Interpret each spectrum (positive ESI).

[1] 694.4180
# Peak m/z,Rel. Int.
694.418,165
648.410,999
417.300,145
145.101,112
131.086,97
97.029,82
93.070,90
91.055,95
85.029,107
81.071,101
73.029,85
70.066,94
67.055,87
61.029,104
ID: Low-mass fragments fit 145.101 C11H13+, 131.086 C10H11+, 97.029 C5H5O2+, 93.070 C7H9+, 91.055 C7H7+, 85.029 C4H5O2+, 81.071 C6H9+. Collision energy 27.5.

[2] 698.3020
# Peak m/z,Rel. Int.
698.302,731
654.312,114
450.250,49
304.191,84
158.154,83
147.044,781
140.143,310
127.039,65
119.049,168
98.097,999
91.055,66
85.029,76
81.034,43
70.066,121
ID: Likely formula C33H47NO15 ([M+H]+, ion C33H48NO15+). Collision energy 27.5.
Peak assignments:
  698.302 precursor
  654.312 C32H48NO13+ (CO2 lost)
  450.250 C24H36NO7+
  304.191 C18H26NO3+
  158.154 C9H20NO+
  147.044 C9H7O2+
  140.143 C9H18N+
  127.039 C6H7O3+
  119.049 C8H7O+
  98.097 C6H12N+
  91.055 C7H7+
  85.029 C4H5O2+
  81.034 C5H5O+
  70.066 C4H8N+

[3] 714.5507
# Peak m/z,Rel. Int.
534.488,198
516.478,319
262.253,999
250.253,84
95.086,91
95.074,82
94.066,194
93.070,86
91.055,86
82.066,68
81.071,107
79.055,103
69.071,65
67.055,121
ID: A weak lead: HexCer 34:2;O3, C40H75NO9, [M+H]+. Collision energy 27.5.
Peak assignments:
  534.488 C34H64NO3+
  516.478 C34H62NO2+
  262.253 C18H32N+
  250.253 C17H32N+
  95.086 C7H11+
  94.066 C6H8N+
  93.070 C7H9+
  91.055 C7H7+
  82.066 C5H8N+
  81.071 C6H9+
  79.055 C6H7+
  69.071 C5H9+
  67.055 C5H7+

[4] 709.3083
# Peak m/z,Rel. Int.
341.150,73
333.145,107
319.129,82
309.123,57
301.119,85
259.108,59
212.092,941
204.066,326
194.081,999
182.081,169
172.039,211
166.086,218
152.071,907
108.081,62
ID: Low-mass fragments fit 152.071 C8H10NO2+, 108.081 C7H10N+. Ranked ion formulas (unconfirmed): C36H45N4O11+ (94% of fragment height). Collision energy 27.5.

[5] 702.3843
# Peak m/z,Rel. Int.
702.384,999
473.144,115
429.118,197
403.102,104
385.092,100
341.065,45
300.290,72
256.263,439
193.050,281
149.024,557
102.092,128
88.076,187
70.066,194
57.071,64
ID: Low-mass fragments fit 102.092 C5H12NO+, 88.076 C4H10NO+. Ranked ion formulas (unconfirmed): C31H61NO14P+ (81% of fragment height). Collision energy 27.5.

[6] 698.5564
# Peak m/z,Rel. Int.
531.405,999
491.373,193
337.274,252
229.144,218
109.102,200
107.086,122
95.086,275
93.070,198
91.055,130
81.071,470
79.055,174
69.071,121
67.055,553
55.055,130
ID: Low-mass fragments fit 109.102 C8H13+, 107.086 C8H11+, 95.086 C7H11+, 93.070 C7H9+, 91.055 C7H7+, 81.071 C6H9+, 79.055 C6H7+. Collision energy 27.5.

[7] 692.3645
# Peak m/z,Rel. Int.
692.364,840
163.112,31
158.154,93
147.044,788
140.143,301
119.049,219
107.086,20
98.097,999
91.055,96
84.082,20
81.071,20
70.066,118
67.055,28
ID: Ion formula probably C36H54NO12+. Collision energy 27.5.
Peak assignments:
  692.364 precursor
  158.154 C9H20NO+
  147.044 C9H7O2+
  119.049 C8H7O+
  91.055 C7H7+

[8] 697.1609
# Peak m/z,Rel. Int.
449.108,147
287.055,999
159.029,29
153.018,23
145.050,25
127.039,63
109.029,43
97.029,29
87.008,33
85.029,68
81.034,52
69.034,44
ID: Likely formula C30H32O19 ([M+H]+, ion C30H33O19+). Collision energy 27.5.

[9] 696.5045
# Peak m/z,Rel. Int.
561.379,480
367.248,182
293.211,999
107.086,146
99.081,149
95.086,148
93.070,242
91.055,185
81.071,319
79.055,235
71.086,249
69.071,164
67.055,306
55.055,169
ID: Ranked ion formulas (unconfirmed): C39H70NO9+ (72% of fragment height). The first would be C39H69NO9 as [M+H]+. If C39H70NO9+: fragments: 367.248 C21H35O5+, 293.211 C18H29O3+, 107.086 C8H11+, 99.081 C6H11O+, 95.086 C7H11+, 93.070 C7H9+, 91.055 C7H7+, 81.071 C6H9+, 79.055 C6H7+, 71.086 C5H11+, 69.071 C5H9+, 67.055 C5H7+, 55.055 C4H7+. Collision energy 27.5.

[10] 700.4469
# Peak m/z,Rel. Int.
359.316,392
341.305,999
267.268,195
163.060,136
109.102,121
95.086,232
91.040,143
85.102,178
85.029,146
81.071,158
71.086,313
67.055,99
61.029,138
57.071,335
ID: Ion formula probably C33H66NO14+. Collision energy 27.5.
Peak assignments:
  359.316 C21H43O4+
  341.305 C21H41O3+
  267.268 C18H35O+
  163.060 C6H11O5+
  109.102 C8H13+
  95.086 C7H11+
  91.040 C3H7O3+
  85.102 C6H13+
  85.029 C4H5O2+
  81.071 C6H9+
  71.086 C5H11+
  67.055 C5H7+
  61.029 C2H5O2+
  57.071 C4H9+

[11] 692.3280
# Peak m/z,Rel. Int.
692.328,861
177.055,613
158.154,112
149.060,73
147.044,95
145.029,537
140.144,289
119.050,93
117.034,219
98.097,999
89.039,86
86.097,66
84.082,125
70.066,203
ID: Ranked ion formulas (unconfirmed): C35H50NO13+ (91% of fragment height). If C35H50NO13+: fragments: 177.055 C10H9O3+, 158.154 C9H20NO+, 149.060 C9H9O2+, 147.044 C9H7O2+, 145.029 C9H5O2+, 119.050 C8H7O+, 117.034 C8H5O+, 89.039 C7H5+. Collision energy 27.5.

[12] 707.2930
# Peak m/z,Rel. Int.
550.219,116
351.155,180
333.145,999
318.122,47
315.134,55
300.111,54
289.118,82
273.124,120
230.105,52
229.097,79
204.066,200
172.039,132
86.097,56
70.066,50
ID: Low-mass fragments fit 86.097 C5H12N+. Ranked ion formulas (unconfirmed): C37H47N4O6S2+ (96% of fragment height). Collision energy 27.5.

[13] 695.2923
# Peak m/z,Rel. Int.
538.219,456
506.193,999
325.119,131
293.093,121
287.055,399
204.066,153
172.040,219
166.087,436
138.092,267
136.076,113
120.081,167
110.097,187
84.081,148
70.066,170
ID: Likely formula C35H42N4O11 ([M+H]+, ion C35H43N4O11+). Class: Tetrapyrroles and derivatives. Collision energy 27.5.
Peak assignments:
  538.219 C28H32N3O8+
  506.193 C27H28N3O7+
  325.119 C18H17N2O4+
  293.093 C17H13N2O3+
  287.055 C15H11O6+
  204.066 C11H10NO3+
  172.040 C10H6NO2+
  166.087 C9H12NO2+
  138.092 C8H12NO+
  136.076 C8H10NO+
  120.081 C8H10N+
  110.097 C7H12N+
  84.081 C5H10N+
  70.066 C4H8N+

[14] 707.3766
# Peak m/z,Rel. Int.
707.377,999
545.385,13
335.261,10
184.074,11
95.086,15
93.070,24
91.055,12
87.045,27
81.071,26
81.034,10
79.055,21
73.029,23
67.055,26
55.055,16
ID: Low-mass fragments fit 95.086 C7H11+, 93.070 C7H9+, 91.055 C7H7+, 81.071 C6H9+, 81.034 C5H5O+, 79.055 C6H7+, 73.029 C3H5O2+, 67.055 C5H7+. Collision energy 27.5.

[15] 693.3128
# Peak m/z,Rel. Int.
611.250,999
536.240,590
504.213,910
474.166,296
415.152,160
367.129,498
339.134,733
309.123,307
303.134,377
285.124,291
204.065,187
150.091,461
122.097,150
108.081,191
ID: Low-mass fragments fit 150.091 C9H12NO+, 122.097 C8H12N+, 108.081 C7H10N+. Collision energy 27.5.

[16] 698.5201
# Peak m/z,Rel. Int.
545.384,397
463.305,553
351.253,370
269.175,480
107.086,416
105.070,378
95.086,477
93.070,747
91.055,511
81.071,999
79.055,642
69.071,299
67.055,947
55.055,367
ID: Low-mass fragments fit 107.086 C8H11+, 105.070 C8H9+, 95.086 C7H11+, 93.070 C7H9+, 91.055 C7H7+, 81.071 C6H9+, 79.055 C6H7+. Collision energy 27.5.

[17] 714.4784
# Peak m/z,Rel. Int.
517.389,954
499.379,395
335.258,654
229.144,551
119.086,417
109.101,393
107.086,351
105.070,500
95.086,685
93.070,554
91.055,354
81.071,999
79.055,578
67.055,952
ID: Low-mass fragments fit 119.086 C9H11+, 109.101 C8H13+, 107.086 C8H11+, 105.070 C8H9+, 95.086 C7H11+, 93.070 C7H9+, 91.055 C7H7+, 81.071 C6H9+, 79.055 C6H7+. Collision energy 27.5.

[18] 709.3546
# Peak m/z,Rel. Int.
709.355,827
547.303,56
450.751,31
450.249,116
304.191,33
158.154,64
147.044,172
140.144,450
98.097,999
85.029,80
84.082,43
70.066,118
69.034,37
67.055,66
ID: Low-mass fragments fit 158.154 C9H20NO+, 140.144 C9H18N+, 98.097 C6H12N+, 85.029 C4H5O2+. Ranked ion formulas (unconfirmed): C35H53N2O13+ (78% of fragment height). Collision energy 27.5.

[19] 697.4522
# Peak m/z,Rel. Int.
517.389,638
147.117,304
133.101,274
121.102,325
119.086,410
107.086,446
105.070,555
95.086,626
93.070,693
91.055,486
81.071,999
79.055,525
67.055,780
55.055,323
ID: Ion formula probably C38H65O11+. Collision energy 27.5.
Peak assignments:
  517.389 C32H53O5+
  147.117 C11H15+
  133.101 C10H13+
  121.102 C9H13+
  119.086 C9H11+
  107.086 C8H11+
  105.070 C8H9+
  95.086 C7H11+
  93.070 C7H9+
  91.055 C7H7+
  81.071 C6H9+
  79.055 C6H7+
  67.055 C5H7+
  55.055 C4H7+

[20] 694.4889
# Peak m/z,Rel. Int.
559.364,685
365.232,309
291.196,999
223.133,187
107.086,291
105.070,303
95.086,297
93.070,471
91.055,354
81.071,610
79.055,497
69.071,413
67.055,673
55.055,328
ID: Low-mass fragments fit 107.086 C8H11+, 105.070 C8H9+, 95.086 C7H11+, 93.070 C7H9+, 91.055 C7H7+, 81.071 C6H9+, 79.055 C6H7+. Collision energy 27.5.

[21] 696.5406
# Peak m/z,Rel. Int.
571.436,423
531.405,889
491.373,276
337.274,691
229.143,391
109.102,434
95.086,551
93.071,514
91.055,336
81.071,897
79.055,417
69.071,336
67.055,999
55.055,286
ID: Likely formula C40H70O8 ([M+NH4]+, ion C40H74NO8+). Collision energy 27.5.
Peak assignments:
  337.274 C21H37O3+
  229.143 C12H21O4+
  109.102 C8H13+
  95.086 C7H11+
  93.071 C7H9+
  91.055 C7H7+
  81.071 C6H9+
  79.055 C6H7+
  69.071 C5H9+
  67.055 C5H7+
  55.055 C4H7+

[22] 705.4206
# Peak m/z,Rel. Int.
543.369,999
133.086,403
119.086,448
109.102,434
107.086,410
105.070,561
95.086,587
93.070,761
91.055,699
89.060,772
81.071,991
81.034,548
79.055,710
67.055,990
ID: Losses from the precursor: C6H10O5 to 543.369. Low-mass fragments fit 133.086 C6H13O3+, 119.086 C9H11+, 109.102 C8H13+, 107.086 C8H11+, 105.070 C8H9+, 95.086 C7H11+, 93.070 C7H9+, 91.055 C7H7+, 89.060 C4H9O2+, 81.071 C6H9+, 81.034 C5H5O+, 79.055 C6H7+. Collision energy 27.5.

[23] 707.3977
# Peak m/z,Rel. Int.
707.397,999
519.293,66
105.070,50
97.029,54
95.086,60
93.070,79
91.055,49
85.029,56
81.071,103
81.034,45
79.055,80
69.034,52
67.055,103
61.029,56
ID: Likely formula C36H60O12 ([M+Na]+, ion C36H60NaO12+). Collision energy 27.5.
Peak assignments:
  707.397 precursor
  519.293 C27H44NaO8+
  105.070 C8H9+
  97.029 C5H5O2+
  95.086 C7H11+
  93.070 C7H9+
  91.055 C7H7+
  85.029 C4H5O2+
  81.071 C6H9+
  81.034 C5H5O+
  79.055 C6H7+
  69.034 C4H5O+
  67.055 C5H7+
  61.029 C2H5O2+

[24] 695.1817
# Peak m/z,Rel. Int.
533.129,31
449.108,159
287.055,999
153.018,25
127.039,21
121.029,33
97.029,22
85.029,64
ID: Likely formula C31H34O18 ([M+H]+, ion C31H35O18+). Collision energy 27.5.

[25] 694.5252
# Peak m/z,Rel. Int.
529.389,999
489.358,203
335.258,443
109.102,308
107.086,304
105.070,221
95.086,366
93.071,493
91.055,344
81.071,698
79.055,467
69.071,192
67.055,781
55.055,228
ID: Low-mass fragments fit 109.102 C8H13+, 107.086 C8H11+, 105.070 C8H9+, 95.086 C7H11+, 93.071 C7H9+, 91.055 C7H7+, 81.071 C6H9+, 79.055 C6H7+. Collision energy 27.5.

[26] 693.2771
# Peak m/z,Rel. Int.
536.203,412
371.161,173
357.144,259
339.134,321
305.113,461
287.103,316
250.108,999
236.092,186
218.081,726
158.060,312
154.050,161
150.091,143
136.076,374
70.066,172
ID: Low-mass fragments fit 158.060 C10H8NO+, 154.050 C7H8NO3+, 150.091 C9H12NO+, 136.076 C8H10NO+. Ranked ion formulas (unconfirmed): C35H41N4O11+ (91% of fragment height). Collision energy 27.5.

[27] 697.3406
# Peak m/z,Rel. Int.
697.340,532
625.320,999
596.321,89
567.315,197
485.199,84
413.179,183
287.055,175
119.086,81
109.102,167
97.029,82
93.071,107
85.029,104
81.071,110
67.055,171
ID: Low-mass fragments fit 119.086 C9H11+, 109.102 C8H13+, 97.029 C5H5O2+, 93.071 C7H9+, 85.029 C4H5O2+. Ranked ion formulas (unconfirmed): C33H54NaO14+ (82% of fragment height). Collision energy 27.5.

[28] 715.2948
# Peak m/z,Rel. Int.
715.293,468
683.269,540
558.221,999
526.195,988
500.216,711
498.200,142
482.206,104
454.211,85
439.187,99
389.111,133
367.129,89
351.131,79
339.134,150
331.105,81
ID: Likely formula C36H44N4O10 ([M+Na]+, ion C36H44N4NaO10+). Class: Tetrapyrroles and derivatives. Collision energy 27.5.
Peak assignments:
  715.293 precursor
  683.269 C35H40N4NaO9+ (CH4O lost)
  558.221 C26H35N2NaO10+•
  500.216 C27H31N3NaO5+
  482.206 C27H29N3NaO4+
  454.211 C26H29N3NaO3+
  367.129 C18H20N2NaO5+
  351.131 C15H19N4O6+
  339.134 C19H19N2O4+

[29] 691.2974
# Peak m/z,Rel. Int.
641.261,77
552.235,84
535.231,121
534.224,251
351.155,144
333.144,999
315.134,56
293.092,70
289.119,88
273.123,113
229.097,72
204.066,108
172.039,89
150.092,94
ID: Low-mass fragments fit 150.092 C9H12NO+. Collision energy 27.5.

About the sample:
Source given for the study: Sedum alfredii
Mass spectrometer: Q Exactive
Study: Reference metabolome of Sedum alfredii, several tissues, redundant spectra removed
